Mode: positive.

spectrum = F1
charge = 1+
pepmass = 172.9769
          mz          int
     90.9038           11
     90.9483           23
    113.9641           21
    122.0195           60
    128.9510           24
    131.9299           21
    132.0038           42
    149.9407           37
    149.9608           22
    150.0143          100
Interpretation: Reads as inorganic or metal-containing ion. Retention time: 58 s.

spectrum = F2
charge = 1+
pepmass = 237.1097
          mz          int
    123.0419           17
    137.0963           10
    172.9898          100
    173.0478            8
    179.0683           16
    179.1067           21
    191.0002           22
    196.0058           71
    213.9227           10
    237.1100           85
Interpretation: Ion formula probably C11H18NaO4+. Possibly formed in the source. Much of the strong signal is not assigned to this ion. Retention time: 20 s.

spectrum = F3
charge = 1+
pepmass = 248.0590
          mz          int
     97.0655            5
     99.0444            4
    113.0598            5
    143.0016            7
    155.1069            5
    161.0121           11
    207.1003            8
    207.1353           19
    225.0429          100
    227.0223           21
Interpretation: Reads as siloxane background ion. Retention time: 299 s.

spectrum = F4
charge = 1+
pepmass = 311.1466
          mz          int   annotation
    108.0449           41
    123.0419           46
    123.0810           29
    137.0573           22
    156.0115           86
    156.0769          100
    181.0836           25 C8H14NaO3+
    237.1097           28 C11H18NaO4+ loss of C3H6O2
    245.1033           32 C11H17O6+ loss of C3H7Na
    311.1461           56 C14H24NaO6+ precursor
Interpretation: Ion formula probably C14H24NaO6+. This scan alone may not settle the call. Retention time: 255 s.

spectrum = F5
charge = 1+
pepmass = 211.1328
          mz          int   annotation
    107.0860           24     C8H11+
    109.0652           25     C7H9O+
    123.0807           41
    128.9510           61
    146.9614           25
    146.9740           38
    147.1171           33 C11H15+ loss of CH2O2 + H2O
    151.1119          100 C10H15O+ loss of C2H4O2
    169.9901           34
    193.1224           37 C12H17O2+ loss of H2O
Interpretation: Ion C12H19O3+, likely [M+H]+ of C12H18O3; structure open. Retention time: 294 s.

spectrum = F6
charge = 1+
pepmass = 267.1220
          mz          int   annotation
    123.0419            8
    123.0808            3
    137.0574            6
    179.1045           14 C9H16NaO2+ loss of C3H4O3
    191.0679            2 C9H12NaO3+ loss of C3H8O2
    193.0839            3 C9H14NaO3+ loss of C3H6O2
    209.0786           35 C9H14NaO4+ loss of C3H6O
    221.1150            3 C11H18NaO3+ loss of CH2O2
    249.1097            4 C12H18NaO4+ loss of H2O
    267.1204          100 C12H20NaO5+ precursor
Interpretation: Ion C12H20NaO5+, likely [M+Na]+ of C12H20O5; structure open. Retention time: 19 s.

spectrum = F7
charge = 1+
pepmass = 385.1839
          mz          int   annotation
     97.0654           45     C6H9O+
     99.0446           32    C5H7O2+
    113.0601           24    C6H9O2+
    123.0419           76
    123.0805           34
    137.0574           73
    197.0791           26 C8H14NaO4+
    237.1105           24 C11H18NaO4+
    255.1202          100 C11H20NaO5+
    385.1831           56 C17H30NaO8+ precursor
Interpretation: Ion formula probably C17H30NaO8+. This ion alone may not settle the call. Retention time: 278 s.

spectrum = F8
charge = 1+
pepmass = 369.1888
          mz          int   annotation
     97.0653           16     C6H9O+
    123.0420           47
    123.0809           30
    137.0580           20
    179.1049           16 C9H16NaO2+
    181.0843           22 C8H14NaO3+
    183.0629           14 C7H12NaO4+
    209.0788           28 C9H14NaO4+
    237.1096           25 C11H18NaO4+
    369.1896          100 C17H30NaO7+ precursor
Interpretation: Ion C17H30NaO7+, likely [M+Na]+ of C17H30O7; structure open. Retention time: 275 s.

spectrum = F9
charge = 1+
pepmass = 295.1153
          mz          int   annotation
    123.0419            8
    123.0806            3
    181.0841            3 C8H14NaO3+
    195.0993            3 C9H16NaO3+
    207.0994           11 C10H16NaO3+ loss of C3H4O3
    235.1302            2
    237.1098           11 C11H18NaO4+ loss of C2H2O2
    248.9402            2
    249.1095            3
    295.1156          100 C13H20NaO6+ precursor
Interpretation: Ion formula probably C13H20NaO6+. Retention time: 20 s.
Possible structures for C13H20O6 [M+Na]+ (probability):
CC(=O)OC1CC(C)(C)C2(O)C(=O)C(O)OC2(C)C1 (0.07)
CC(C)CC1OC(=O)COC(=O)C(C(C)C)OC1=O (in silico) (0.04)
CC(C)CC1OC(=O)C(C(C)C)OC(=O)COC1=O (in silico) (0.03)
something else (0.86)

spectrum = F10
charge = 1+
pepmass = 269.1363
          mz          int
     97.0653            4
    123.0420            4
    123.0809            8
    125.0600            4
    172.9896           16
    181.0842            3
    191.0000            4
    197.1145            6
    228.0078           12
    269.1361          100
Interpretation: The ion is C12H22NaO5+. This ion alone may not settle the call. Retention time: 244 s.

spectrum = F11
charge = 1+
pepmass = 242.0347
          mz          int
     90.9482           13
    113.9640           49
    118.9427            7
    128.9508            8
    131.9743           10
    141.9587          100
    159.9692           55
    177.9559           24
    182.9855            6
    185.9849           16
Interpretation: Reads as inorganic or metal-containing ion. Retention time: 281 s.

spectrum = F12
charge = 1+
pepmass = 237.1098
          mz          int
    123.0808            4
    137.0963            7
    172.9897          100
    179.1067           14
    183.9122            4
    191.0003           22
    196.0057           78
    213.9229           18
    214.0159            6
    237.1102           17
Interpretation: Ion formula probably C11H18NaO4+. Possibly formed in the source. Much of the strong signal is not assigned to this ion. Retention time: 254 s.

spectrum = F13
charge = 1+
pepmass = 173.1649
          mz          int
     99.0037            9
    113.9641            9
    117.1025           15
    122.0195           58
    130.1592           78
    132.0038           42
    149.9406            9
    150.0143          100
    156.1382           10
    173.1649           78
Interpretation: The ion is C9H21N2O+. Much of the strong signal is not assigned to this ion. Retention time: 273 s.

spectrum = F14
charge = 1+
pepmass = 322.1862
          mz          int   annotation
     83.0498           23     C5H7O+
     95.0499           16     C6H7O+
     95.0862           30     C7H11+
     97.0654           68     C6H9O+
     99.0444           64    C5H7O2+
    111.0808          100    C7H11O+
    113.0600           25    C6H9O2+
    123.0807           24
    281.0477           16
    281.1010           18
Interpretation: Ion C14H28NO7+, likely [M+NH4]+ of C14H24O7; structure open. Retention time: 278 s.

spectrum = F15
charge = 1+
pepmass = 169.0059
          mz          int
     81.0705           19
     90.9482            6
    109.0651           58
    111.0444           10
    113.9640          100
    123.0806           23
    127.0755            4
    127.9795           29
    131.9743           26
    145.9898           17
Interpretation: Reads as iron adduct ion (FeC5H9N2O+). Retention time: 24 s.

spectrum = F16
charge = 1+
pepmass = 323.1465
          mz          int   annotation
     97.0653            6     C6H9O+
    111.0806            6    C7H11O+
    117.0913            6   C6H13O2+
    123.0420           12
    123.0805           10
    209.0786           18 C9H14NaO4+
    235.1302            8
    263.1246            6
    265.1052            8 C12H18NaO5+ loss of C3H6O
    323.1465          100 C15H24NaO6+ precursor
Interpretation: Ion formula probably C15H24NaO6+. Retention time: 255 s.

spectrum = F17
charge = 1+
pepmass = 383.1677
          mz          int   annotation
     95.0860           10     C7H11+
     97.0652           18     C6H9O+
    123.0419          100
    123.0807           34
    137.0575           89
    151.0731           33 C7H12NaO2+
    179.0677           21 C8H12NaO3+
    193.0840           12 C9H14NaO3+
    253.1048           68 C11H18NaO5+
    383.1667           14 C17H28NaO8+ precursor
Interpretation: Ion formula probably C17H28NaO8+. Retention time: 302 s.

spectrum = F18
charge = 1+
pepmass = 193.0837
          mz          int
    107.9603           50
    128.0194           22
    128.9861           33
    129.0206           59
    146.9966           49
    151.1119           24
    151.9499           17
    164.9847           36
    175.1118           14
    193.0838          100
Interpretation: Ion formula probably C9H14NaO3+. The call may need more than this one scan. Much of the strong signal is not assigned to this ion. Retention time: 21 s.

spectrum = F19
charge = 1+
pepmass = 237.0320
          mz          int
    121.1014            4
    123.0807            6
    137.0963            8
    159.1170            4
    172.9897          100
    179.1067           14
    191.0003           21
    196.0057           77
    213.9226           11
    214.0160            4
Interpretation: Reads as iron adduct ion (FeC9H13N2O2+). Retention time: 291 s.

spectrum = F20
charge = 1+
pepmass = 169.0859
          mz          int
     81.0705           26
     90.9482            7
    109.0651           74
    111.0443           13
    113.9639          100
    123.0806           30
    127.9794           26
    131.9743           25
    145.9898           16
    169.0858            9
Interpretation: Ion C9H13O3+, likely [M+H]+ of C9H12O3; structure open. Much of the strong signal is not assigned to this ion. Retention time: 24 s.

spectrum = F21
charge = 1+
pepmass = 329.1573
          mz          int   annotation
     97.0655            8     C6H9O+
    123.0420           15
    123.0807           12
    137.0575           25
    183.0633           19 C7H12NaO4+
    197.0786           10 C8H14NaO4+
    255.1205           39 C11H20NaO5+ loss of C3H6O2
    264.8726            8
    264.9053            8
    329.1574          100 C14H26NaO7+ precursor
Interpretation: Ion C14H26NaO7+, likely [M+Na]+ of C14H26O7; structure open. Retention time: 228 s.

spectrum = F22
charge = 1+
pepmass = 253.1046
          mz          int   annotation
    111.0807            6    C7H11O+
    123.0419          100
    123.0806           16
    137.0575           36
    153.0908            6   C9H13O2+
    175.1120            6
    179.0677           19 C8H12NaO3+ loss of C3H6O2
    195.1006           14 C9H16NaO3+ loss of C2H2O2
    212.0001            6
    253.1048           29 C11H18NaO5+ precursor
Interpretation: Ion formula probably C11H18NaO5+. Retention time: 236 s.

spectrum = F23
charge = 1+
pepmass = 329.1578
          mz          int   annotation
     97.0653           34     C6H9O+
     99.0445           19    C5H7O2+
    113.0600           23    C6H9O2+
    123.0421           17
    123.0807           31
    137.0574           26
    183.0629           24 C7H12NaO4+
    197.0787           16 C8H14NaO4+
    255.1205           36 C11H20NaO5+ loss of C3H6O2
    329.1569          100 C14H26NaO7+ precursor
Interpretation: Ion formula probably C14H26NaO7+. This ion alone may not settle the call. Retention time: 312 s.

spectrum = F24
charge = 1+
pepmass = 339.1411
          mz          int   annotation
     97.0651            3
    109.0652            4
    123.0419            4
    123.0810            7
    125.0212            3
    137.0574           61
    209.0785          100 C9H14NaO4+
    265.1049            7 C12H18NaO5+ loss of C3H6O2
    279.1202            3
    339.1417           16 C15H24NaO7+ precursor
Interpretation: Ion C15H24NaO7+, likely [M+Na]+ of C15H24O7; structure open. Retention time: 245 s.

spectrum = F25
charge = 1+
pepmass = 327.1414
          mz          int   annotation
     97.0654           36     C6H9O+
     99.0446           17    C5H7O2+
    109.0654           21     C7H9O+
    111.0809           16    C7H11O+
    123.0419           50
    123.0806           46
    137.0575          100
    197.0786           93 C8H14NaO4+
    253.1051           22 C11H18NaO5+ loss of C3H6O2
    327.1412           40 C14H24NaO7+ precursor
Interpretation: Ion C14H24NaO7+, likely [M+Na]+ of C14H24O7; structure open. Retention time: 288 s.

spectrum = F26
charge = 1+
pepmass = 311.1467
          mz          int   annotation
     97.0653           34     C6H9O+
    109.1018           22     C8H13+
    111.0811           21    C7H11O+
    123.0419           63
    123.0808           62
    137.0578           29
    181.0837           45 C8H14NaO3+
    195.1000           22 C9H16NaO3+
    237.1098           36 C11H18NaO4+ loss of C3H6O2
    311.1467          100 C14H24NaO6+ precursor
Interpretation: Ion formula probably C14H24NaO6+. Retention time: 293 s.

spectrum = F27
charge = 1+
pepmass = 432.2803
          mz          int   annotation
     87.0449            7    C4H7O2+
     89.0603          100    C4H9O2+
    133.0861           77   C6H13O3+
    177.1120           18   C8H17O4+
    221.1381            6
    283.1756            3
    327.2009            3
    371.2280            4
    415.2546           30 C18H39O10+ loss of NH3
Interpretation: Likely Nonaethylene glycol, OCCOCCOCCOCCOCCOCCOCCOCCOCCO (C18H38O10, [M+NH4]+). Retention time: 198 s.
Possible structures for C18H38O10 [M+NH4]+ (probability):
Nonaethylene glycol, OCCOCCOCCOCCOCCOCCOCCOCCOCCO (0.88)
something else (0.12)

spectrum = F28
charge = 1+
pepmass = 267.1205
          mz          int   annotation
     97.0654           12     C6H9O+
    109.0649           19     C7H9O+
    121.1014           15
    123.0806           49
    137.0578           23
    169.0862           18 C9H13O3+ loss of C3H7NaO2
    172.9896           16
    209.0785           26 C9H14NaO4+ loss of C3H6O
    209.1167           18
    267.1214          100 C12H20NaO5+ precursor
Interpretation: Ion C12H20NaO5+, likely [M+Na]+ of C12H20O5; structure open. Retention time: 283 s.

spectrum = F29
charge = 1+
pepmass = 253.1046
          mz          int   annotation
    123.0420           92
    123.0807           15
    137.0576           29
    175.1118            7
    179.0680           43 C8H12NaO3+ loss of C3H6O2
    189.0061            9
    195.1005           18 C9H16NaO3+ loss of C2H2O2
    207.0157           10
    212.0219           10
    253.1048          100 C11H18NaO5+ precursor
Interpretation: Ion C11H18NaO5+, likely [M+Na]+ of C11H18O5; structure open. Retention time: 20 s.

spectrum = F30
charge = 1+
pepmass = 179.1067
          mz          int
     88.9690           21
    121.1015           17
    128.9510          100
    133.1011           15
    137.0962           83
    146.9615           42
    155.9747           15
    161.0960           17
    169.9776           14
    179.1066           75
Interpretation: Ion C11H15O2+, likely [M+H]+ of C11H14O2; structure open. Retention time: 290 s.

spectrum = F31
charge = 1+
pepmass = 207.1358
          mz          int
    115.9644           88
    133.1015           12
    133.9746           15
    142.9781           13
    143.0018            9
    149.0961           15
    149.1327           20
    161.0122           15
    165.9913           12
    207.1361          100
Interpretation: Fragments with one fitting formula: 133.1015 C10H13+. No confident formula. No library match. Retention time: 282 s.

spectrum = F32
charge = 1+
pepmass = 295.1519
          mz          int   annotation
     97.0651            9     C6H9O+
    123.0418           29
    123.0808           26
    179.1063           10
    181.0836           10 C8H14NaO3+
    209.0782           11
    235.1299           12
    237.1098           28 C11H18NaO4+ loss of C3H6O
    254.0241           25
    295.1518          100 C14H24NaO5+ precursor
Interpretation: Ion C14H24NaO5+, likely [M+Na]+ of C14H24O5; structure open. Retention time: 265 s.

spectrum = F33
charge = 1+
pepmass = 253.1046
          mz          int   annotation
    109.1016           10     C8H13+
    111.0809           13    C7H11O+
    123.0419          100
    123.0808           28
    137.0576           41
    175.1119           12
    179.0680           25 C8H12NaO3+ loss of C3H6O2
    193.1225           12
    195.1011           20
    253.1047           41 C11H18NaO5+ precursor
Interpretation: Ion formula probably C11H18NaO5+. Retention time: 287 s.

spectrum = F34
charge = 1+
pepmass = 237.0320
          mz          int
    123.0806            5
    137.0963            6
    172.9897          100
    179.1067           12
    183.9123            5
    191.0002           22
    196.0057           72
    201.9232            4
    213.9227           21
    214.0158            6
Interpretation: Reads as iron adduct ion (FeC9H13N2O2+). Retention time: 255 s.

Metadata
Acquired on: Q Exactive
Study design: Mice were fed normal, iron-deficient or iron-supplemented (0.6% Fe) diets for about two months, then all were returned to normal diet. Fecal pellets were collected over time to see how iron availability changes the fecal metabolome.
Run details: run type: blank; method: C18 reverse phase, ESI positive, Q Exactive, microflow
Study: 09182020 Mouse diet study microflow
